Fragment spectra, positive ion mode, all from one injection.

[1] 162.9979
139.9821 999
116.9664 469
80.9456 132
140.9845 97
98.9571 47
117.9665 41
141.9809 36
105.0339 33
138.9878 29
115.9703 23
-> Reads as inorganic or metal-containing ion. It comes off at 144 s.

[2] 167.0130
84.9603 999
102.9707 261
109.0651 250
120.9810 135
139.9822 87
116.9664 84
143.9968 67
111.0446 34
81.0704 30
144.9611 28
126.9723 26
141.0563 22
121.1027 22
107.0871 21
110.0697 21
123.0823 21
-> Reads as calcium adduct ion (CaC5H7N2O2+). It comes off at 131 s.

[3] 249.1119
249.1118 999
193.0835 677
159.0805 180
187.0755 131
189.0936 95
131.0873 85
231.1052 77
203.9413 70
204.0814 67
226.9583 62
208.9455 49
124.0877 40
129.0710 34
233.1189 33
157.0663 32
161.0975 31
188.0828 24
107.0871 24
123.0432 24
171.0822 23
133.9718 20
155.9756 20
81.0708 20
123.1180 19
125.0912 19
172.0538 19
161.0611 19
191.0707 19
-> Ion formula probably C14H17O4+. This scan alone may not settle the call. It comes off at 144 s.

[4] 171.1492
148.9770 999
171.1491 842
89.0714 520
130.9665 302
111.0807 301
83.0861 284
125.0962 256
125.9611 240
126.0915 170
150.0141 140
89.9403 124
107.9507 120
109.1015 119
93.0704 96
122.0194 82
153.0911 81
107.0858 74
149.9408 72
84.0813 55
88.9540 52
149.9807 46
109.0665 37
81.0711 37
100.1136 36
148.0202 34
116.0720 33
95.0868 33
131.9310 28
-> Ion formula probably C9H19N2O+. It comes off at 134 s.

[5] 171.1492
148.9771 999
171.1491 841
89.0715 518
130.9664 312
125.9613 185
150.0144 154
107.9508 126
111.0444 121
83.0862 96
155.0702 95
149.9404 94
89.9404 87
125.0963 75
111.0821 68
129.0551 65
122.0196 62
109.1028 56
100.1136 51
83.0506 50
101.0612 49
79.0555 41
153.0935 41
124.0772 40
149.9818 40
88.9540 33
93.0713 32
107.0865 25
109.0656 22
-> Ion formula probably C9H19N2O+. Some main peaks are unassigned, so the spectrum may be mixed. It comes off at 140 s.

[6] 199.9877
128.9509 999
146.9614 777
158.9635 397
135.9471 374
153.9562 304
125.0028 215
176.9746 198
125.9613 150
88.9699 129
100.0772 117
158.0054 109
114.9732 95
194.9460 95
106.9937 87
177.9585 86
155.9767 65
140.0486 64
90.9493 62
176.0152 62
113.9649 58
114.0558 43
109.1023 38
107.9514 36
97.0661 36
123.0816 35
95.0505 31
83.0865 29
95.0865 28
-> Reads as inorganic or metal-containing ion. It comes off at 131 s.

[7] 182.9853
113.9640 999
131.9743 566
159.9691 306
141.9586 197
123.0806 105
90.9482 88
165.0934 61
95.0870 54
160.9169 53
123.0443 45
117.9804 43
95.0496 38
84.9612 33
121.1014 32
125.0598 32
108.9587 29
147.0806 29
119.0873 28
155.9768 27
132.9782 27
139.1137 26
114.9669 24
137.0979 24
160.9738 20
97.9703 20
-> Reads as iron adduct ion (FeC5H7N2O2+). This scan alone may not settle the call. It comes off at 136 s.

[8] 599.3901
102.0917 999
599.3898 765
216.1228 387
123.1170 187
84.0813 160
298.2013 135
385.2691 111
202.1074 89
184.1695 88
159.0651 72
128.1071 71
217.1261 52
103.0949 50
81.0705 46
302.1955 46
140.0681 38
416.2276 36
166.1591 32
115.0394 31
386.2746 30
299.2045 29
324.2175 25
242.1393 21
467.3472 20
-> Low-mass fragments fit 128.1071 C7H14NO+, 123.1170 C9H15+, 102.0917 C5H12NO+, 84.0813 C5H10N+. Often a marker: 84.0813 (lysine or pipecolate immonium); isomers are possible. It comes off at 135 s.

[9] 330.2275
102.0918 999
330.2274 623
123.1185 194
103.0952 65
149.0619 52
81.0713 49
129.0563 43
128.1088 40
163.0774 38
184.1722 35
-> Likely formula C17H31NO5 ([M+H]+, ion C17H32NO5+). This scan alone may not settle the call. It comes off at 136 s.
Structure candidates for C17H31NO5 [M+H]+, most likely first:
CCOC(=O)CCC(=O)OC1CC(C)(C)N(CCO)C(C)(C)C1 (in silico): 14%
something else: 86%
Annotated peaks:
m/z 330.2274 C17H32NO5+ (precursor)
m/z 102.0918 C5H12NO+

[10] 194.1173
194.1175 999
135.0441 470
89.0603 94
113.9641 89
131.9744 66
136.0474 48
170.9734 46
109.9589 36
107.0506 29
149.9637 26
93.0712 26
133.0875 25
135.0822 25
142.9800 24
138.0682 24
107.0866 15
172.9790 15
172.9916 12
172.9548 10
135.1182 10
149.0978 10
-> The ion is C11H16NO2+. This scan alone may not settle the call. It comes off at 134 s.
Annotated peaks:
m/z 194.1175 C11H16NO2+ (precursor)
m/z 135.0441 C8H7O2+ (C3H9N lost)

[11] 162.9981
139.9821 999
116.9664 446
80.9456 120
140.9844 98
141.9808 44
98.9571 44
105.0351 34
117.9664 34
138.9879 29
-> Reads as inorganic or metal-containing ion. It comes off at 137 s.

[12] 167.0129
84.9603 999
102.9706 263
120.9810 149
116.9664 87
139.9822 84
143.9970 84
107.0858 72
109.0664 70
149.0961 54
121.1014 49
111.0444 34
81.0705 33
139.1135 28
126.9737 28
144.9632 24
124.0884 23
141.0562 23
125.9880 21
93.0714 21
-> Reads as inorganic or metal-containing ion. It comes off at 138 s.

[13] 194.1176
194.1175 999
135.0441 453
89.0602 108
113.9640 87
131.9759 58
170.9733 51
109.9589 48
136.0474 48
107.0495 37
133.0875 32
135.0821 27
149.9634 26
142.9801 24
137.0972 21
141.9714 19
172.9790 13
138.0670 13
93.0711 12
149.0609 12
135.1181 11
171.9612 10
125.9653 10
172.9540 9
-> The ion is C11H16NO2+. This scan alone may not settle the call. It comes off at 139 s.
Annotated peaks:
m/z 194.1175 C11H16NO2+ (precursor)
m/z 137.0972 C9H13O+ (C2H3NO lost)
m/z 135.0441 C8H7O2+ (C3H9N lost)
m/z 107.0495 C7H7O+ (C4H9NO lost)

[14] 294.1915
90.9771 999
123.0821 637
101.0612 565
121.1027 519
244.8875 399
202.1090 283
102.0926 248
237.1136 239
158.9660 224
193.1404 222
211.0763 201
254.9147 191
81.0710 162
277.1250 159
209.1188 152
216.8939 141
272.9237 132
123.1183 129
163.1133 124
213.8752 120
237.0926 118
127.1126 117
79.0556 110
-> Ion formula probably C13H28NO6+. Another ion of the same compound would help confirm this. Some main peaks are unassigned, so the spectrum may be mixed. It comes off at 138 s.

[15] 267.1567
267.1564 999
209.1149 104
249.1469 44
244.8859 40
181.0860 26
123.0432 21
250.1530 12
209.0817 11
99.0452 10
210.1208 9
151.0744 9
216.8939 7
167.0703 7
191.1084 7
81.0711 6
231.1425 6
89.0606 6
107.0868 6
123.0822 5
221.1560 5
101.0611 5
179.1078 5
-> Ion formula probably C13H24NaO4+. This spectrum alone may not be enough to confirm it. It comes off at 134 s.
Annotated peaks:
m/z 267.1564 C13H24NaO4+ (precursor)
m/z 249.1469 C13H22NaO3+ (H2O lost)
m/z 209.1149 C10H18NaO3+ (C3H6O lost)
m/z 179.1078 C11H15O2+ (C2H9NaO2 lost)
m/z 99.0452 C5H7O2+
m/z 89.0606 C4H9O2+

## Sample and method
Listed for the study as a whole: Homo sapiens, environmental samples
Instrument: Orbitrap (Q-Exactive)
Preparation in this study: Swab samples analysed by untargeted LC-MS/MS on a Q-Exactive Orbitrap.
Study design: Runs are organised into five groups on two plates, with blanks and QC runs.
Material: swab
